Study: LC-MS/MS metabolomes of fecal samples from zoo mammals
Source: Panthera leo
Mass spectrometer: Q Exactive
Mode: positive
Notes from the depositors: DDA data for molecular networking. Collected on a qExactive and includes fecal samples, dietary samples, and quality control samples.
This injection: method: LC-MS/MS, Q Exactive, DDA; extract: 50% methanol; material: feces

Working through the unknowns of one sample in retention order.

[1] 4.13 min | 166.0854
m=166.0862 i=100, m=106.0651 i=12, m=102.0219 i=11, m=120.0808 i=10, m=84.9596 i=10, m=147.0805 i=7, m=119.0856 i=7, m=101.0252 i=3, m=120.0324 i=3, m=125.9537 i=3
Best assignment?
Precursor loses CH2O2 to 120.0808, C2H4O2 to 106.0651. C9H12NO2+; most likely C9H11NO2 as [M+H]+. No structure assigned.

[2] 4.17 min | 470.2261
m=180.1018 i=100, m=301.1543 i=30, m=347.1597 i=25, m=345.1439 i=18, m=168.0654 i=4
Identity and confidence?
Ion formula probably C25H32N3O6+. This ion alone may not settle the call. (p = 0.75)

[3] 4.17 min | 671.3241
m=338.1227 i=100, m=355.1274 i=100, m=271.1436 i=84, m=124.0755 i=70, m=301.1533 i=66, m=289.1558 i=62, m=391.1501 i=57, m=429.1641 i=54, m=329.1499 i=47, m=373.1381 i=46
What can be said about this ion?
By mass alone: 124.0755 C7H10NO+. No formula scored well. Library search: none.

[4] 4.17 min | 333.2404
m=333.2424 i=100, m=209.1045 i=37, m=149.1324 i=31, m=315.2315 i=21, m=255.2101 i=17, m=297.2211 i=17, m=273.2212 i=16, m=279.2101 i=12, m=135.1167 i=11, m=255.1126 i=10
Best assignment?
Precursor loses H2O to 315.2315, 2 H2O to 297.2211, 3 H2O to 279.2101, C2H4O2 to 273.2212. The ion is C21H33O3+. (p = 1.00).
Candidates for C21H32O3 [M+H]+, with the chance of each: Alfaxalone, CC(=O)C1CCC2C3CCC4CC(O)CCC4(C)C3C(=O)CC12C, p=25%; CC(=O)C12OC1CC1C3CCC4CC(O)CCC4(C)C3CCC12C, p=13%; CC(=O)C1CC2C3CCC4CC(O)CCC4(C)C3CCC2(C)C1=O, p=6%; not listed, p=56%

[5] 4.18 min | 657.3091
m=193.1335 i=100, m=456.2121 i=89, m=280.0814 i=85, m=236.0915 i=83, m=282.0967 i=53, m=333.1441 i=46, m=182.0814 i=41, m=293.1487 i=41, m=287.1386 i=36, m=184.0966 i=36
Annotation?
No formula scored well. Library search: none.

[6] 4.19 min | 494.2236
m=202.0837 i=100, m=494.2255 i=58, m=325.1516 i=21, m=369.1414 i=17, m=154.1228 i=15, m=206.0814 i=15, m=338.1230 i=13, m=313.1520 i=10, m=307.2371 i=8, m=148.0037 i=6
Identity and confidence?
By mass alone: 154.1228 C9H16NO+. No formula scored well. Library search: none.

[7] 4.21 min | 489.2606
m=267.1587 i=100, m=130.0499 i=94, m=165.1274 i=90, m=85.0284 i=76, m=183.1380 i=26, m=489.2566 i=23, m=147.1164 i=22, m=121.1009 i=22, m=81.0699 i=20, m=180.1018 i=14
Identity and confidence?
By mass alone: 165.1274 C11H17O+, 147.1164 C11H15+, 130.0499 C5H8NO3+, 121.1009 C9H13+, 85.0284 C4H5O2+. Candidate ion formulas, none certain: C23H41N2O7S+ 0.59. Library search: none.

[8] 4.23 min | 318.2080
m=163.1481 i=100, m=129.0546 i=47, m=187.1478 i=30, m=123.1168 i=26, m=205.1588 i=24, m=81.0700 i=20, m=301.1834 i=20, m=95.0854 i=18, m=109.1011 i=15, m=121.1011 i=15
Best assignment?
Precursor loses NH3 to 301.1834. C16H32NO3S+; most likely C16H28O3S as [M+NH4]+. No structure assigned. (p = 0.79)

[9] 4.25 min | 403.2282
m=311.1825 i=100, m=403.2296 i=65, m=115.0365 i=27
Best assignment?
No formula scored well. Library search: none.

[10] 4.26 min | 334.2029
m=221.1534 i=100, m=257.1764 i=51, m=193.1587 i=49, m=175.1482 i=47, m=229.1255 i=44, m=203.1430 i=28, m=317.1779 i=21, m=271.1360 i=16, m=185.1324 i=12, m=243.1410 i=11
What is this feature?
Precursor loses NH3 to 317.1779, C3H9NO2 to 243.1410. C16H32NO4S+; most likely C16H28O4S as [M+NH4]+. No structure assigned. (p = 0.84)

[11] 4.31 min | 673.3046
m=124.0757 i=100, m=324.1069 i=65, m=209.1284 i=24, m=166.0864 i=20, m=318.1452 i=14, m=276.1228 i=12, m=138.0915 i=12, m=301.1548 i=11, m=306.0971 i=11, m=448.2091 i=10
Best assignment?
By mass alone: 166.0864 C9H12NO2+, 138.0915 C8H12NO+, 124.0757 C7H10NO+. No formula scored well. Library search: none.

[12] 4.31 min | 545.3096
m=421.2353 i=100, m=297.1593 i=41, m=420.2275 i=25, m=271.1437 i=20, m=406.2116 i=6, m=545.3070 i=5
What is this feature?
Candidate ion formulas, none certain: C32H41N4O4+ 0.20. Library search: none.

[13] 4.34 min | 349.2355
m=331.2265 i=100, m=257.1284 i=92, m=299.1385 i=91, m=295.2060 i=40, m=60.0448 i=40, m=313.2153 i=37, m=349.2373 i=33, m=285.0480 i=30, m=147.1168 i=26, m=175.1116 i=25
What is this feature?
Precursor loses H2O to 331.2265, 2 H2O to 313.2153, 3 H2O to 295.2060. C21H33O4+; most likely C21H32O4 as [M+H]+. No structure assigned. Likely class: Steroids and steroid derivatives. (p = 0.90).
Candidates for C21H32O4 [M+H]+, with the chance of each: CC(=O)C1(O)CCC2C3CCC4CC(O)CCC4(C)C3C(=O)CC21C, p=34%; Alfadolone, CC12CC(=O)C3C(CCC4CC(O)CCC43C)C1CCC2C(=O)CO, p=33%; CC12CCC(O)CC1CCC1C2C(=O)CC2(C)C1CCC(=O)C2(C)O, p=6%; not listed, p=27%

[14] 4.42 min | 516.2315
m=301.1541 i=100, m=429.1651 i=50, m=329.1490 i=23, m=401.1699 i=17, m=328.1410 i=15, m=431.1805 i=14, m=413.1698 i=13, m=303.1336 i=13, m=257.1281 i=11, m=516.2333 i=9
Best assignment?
Candidate ion formulas, none certain: C26H34N3O8+ 0.42. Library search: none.

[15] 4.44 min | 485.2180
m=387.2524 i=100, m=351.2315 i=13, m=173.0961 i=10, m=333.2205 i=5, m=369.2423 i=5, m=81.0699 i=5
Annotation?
C24H37O8S+; most likely C24H36O8S as [M+H]+. No structure assigned. Likely class: Steroids and steroid derivatives. (p = 0.81)

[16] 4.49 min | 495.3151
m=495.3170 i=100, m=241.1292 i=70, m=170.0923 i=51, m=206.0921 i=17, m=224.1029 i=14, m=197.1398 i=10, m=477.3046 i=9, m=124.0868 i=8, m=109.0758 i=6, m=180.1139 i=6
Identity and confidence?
Ion formula probably C25H43N4O6+. (p = 0.74)

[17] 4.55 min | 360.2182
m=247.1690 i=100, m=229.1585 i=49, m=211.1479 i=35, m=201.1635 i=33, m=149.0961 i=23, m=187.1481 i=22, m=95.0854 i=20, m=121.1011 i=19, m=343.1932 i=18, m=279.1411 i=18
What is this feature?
Precursor loses NH3 to 343.1932. Ion formula probably C18H34NO4S+. (p = 0.76)

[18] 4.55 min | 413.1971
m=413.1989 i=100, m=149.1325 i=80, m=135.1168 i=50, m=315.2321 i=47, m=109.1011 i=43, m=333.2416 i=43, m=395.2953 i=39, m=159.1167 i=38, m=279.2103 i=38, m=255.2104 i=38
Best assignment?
Precursor loses SO3 to 333.2416. Ion formula probably C21H33O6S+. (p = 0.52)

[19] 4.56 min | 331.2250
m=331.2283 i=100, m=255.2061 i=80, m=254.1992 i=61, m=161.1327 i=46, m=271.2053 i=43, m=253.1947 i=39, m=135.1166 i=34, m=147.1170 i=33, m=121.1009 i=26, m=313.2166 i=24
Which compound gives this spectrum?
Precursor loses H2O to 313.2166, C2H4O2 to 271.2053. C21H31O3+; most likely C21H30O3 as [M+H]+. No structure assigned. (p = 0.82).
Candidates for C21H30O3 [M+H]+, with the chance of each: CC12CCC(O)CC1=CCC1C2CCC2(C)C1CC1CC(=O)OC12, p=6%; CC(=O)OC1CCC2(C)C(CCC3C4=CCC(=O)C4(C)CCC32)C1, p=5%; CC12CCC3C(CCC4CC(CC(=O)O)=CCC43C)C1CCC2=O, p=4%; CC12CCC3C(CCC4CC5OC(=O)CC5CC43C)C1CCC2=O, p=4%; not listed, p=81%

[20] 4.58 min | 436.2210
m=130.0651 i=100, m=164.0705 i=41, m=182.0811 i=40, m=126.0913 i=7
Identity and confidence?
Ion formula probably C25H30N3O4+. (p = 0.66)

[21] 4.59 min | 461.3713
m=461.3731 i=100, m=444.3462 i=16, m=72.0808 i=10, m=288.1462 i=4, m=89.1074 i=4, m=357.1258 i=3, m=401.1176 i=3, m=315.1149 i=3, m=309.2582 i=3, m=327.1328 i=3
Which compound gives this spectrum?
Precursor loses NH3 to 444.3462. C28H49N2O3+; most likely C28H48N2O3 as [M+H]+. No structure assigned. Likely class: Steroids and steroid derivatives. (p = 0.82).
Candidates for C28H48N2O3 [M+H]+, with the chance of each: CC(CCC(=O)NCCCCN)C1CCC2C3C(=O)CC4CC(O)CCC4(C)C3CCC12C (in silico), p=10%; CC(CCC(=O)NCCCCN)C1CCC2C3CCC4CC(O)CCC4(C)C3CC(=O)C12C (in silico), p=5%; not listed, p=85%

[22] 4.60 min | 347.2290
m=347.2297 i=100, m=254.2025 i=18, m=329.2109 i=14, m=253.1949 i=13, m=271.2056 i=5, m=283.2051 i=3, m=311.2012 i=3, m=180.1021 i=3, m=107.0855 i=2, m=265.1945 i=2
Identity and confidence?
By mass alone: 107.0855 C8H11+. No formula scored well. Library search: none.

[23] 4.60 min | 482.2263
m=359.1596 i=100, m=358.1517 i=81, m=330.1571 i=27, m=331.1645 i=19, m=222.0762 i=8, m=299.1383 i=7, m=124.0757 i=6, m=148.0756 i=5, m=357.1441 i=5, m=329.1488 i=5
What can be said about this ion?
Ion formula probably C26H32N3O6+. Likely class: Tetrapyrroles and derivatives. Possibly formed in the source. (p = 0.84)

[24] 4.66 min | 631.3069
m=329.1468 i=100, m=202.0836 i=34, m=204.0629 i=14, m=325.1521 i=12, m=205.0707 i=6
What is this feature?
Ion formula probably C33H44N4NaO7+. (p = 0.51).
Candidates for C33H44N4O7 [M+Na]+, with the chance of each: CCC1=C(C)C(Cc2[nH]c(Cc3[nH]c(CC4NC(=O)C(C)=C4CCO)c(C)c3CCC(=O)O)c(CCC(=O)O)c2C)NC1=O, p=25%; not listed, p=75%

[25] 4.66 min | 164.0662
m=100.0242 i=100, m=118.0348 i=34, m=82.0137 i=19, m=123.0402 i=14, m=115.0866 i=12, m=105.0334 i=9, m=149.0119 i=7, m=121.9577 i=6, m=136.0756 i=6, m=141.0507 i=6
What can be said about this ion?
No formula scored well. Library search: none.

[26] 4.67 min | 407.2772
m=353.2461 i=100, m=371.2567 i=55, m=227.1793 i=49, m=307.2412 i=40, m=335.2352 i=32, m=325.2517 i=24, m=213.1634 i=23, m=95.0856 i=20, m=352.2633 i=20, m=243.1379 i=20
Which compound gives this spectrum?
Precursor loses 2 H2O to 371.2567, 3 H2O to 353.2461. [M+H]+ of C24H38O5; probably 3-alpha-7-beta-12-keto, CC(CCC(=O)O)C1CCC2C3C(O)CC4CC(O)CCC4(C)C3CC(=O)C12C or a near isomer. Likely class: Steroids and steroid derivatives. (p = 0.77).
Candidates for C24H38O5 [M+H]+, with the chance of each: 3-alpha-7-beta-12-keto, CC(CCC(=O)O)C1CCC2C3C(O)CC4CC(O)CCC4(C)C3CC(=O)C12C, p=46%; 3alpha,12beta-Dihydroxy-11-oxo-5beta-cholan-24-oic Acid, CC(CCC(=O)O)C1CCC2C3CCC4CC(O)CCC4(C)C3C(=O)C(O)C12C, p=6%; CC(CCC(=O)O)C1CC(=O)C2C3CCC4CC(O)CCC4(C)C3CC(O)C12C, p=5%; not listed, p=43%

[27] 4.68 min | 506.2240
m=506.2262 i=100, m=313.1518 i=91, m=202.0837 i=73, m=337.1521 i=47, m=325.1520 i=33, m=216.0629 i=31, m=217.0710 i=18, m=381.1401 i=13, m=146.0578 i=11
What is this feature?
C26H33N3NaO6+; most likely C26H33N3O6 as [M+Na]+. No structure assigned. (p = 0.85)

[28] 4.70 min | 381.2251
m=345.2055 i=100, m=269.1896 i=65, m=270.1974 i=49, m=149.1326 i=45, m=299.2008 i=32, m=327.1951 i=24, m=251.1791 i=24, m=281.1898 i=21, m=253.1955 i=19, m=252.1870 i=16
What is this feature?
Precursor loses 2 H2O to 345.2055, 3 H2O to 327.1951. C21H33O6+; most likely C21H32O6 as [M+H]+. No structure assigned. (p = 0.83).
Candidates for C21H32O6 [M+H]+, with the chance of each: CC12CCC(O)CC1CCC1C2C(=O)CC2(C)C1CCC2(O)C(O)C(=O)O, p=44%; CC12CCC(O)CC1CCC1C2C(O)CC2(C=O)C1CCC2(O)C(=O)CO, p=3%; not listed, p=53%

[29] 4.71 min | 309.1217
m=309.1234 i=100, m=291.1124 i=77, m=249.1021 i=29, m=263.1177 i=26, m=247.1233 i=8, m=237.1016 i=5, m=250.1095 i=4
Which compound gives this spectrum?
Precursor loses H2O to 291.1124, CH2O2 to 263.1177, C2H4O2 to 249.1021. C18H17N2O3+; most likely C18H16N2O3 as [M+H]+. No structure assigned. (p = 0.90)

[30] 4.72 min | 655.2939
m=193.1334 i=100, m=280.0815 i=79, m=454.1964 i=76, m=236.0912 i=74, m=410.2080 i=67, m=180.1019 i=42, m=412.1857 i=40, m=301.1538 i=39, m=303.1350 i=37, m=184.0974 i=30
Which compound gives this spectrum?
No formula scored well. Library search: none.

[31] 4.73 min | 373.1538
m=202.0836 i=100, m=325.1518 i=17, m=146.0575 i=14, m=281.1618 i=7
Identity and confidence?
Precursor loses CH4S to 325.1518. Candidate ion formulas, none certain: C18H26N2NaO3S+ 0.13. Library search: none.

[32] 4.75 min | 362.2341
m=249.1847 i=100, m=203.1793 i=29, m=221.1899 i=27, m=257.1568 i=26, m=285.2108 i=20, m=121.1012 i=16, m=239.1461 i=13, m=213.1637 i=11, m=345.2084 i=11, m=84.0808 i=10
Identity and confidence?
Precursor loses NH3 to 345.2084. Ion formula probably C18H36NO4S+. (p = 0.78)

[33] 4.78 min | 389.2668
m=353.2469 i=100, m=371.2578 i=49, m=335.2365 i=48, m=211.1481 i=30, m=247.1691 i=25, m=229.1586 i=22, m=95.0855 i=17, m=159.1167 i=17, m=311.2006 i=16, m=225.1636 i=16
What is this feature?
Precursor loses H2O to 371.2578, 2 H2O to 353.2469, 3 H2O to 335.2365. [M+H-2H2O]+ of C24H40O6; probably CC(CCC(=O)O)C1CCC2C3C(O)C(O)C4CC(O)CCC4(C)C3CC(O)C12C or a near isomer. Likely class: Steroids and steroid derivatives. (p = 0.82).
Candidates, with the chance of each: 3beta,7alpha,12alpha-Trihydroxychol-5-en-24-oic Acid, CC(CCC(=O)O)C1CCC2C3C(O)C=C4CC(O)CCC4(C)C3CC(O)C12C as [M+H-H2O]+, p=11%; CC(CCC(=O)O)C1CCC2C3C(O)C(O)C4CC(O)CCC4(C)C3CC(O)C12C as [M+H-2H2O]+, p=5%; CC(CCC(=O)O)C1CCC2C3C(=O)C(O)C4CC(O)CCC4(C)C3CCC12C as [M+H-H2O]+, p=4%; not listed, p=80%

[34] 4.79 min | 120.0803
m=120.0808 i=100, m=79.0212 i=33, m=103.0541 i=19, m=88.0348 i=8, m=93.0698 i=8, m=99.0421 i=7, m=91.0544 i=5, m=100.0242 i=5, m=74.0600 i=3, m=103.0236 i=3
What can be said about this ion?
Precursor loses NH3 to 103.0541, HCN to 93.0698. The ion is C8H10N+.
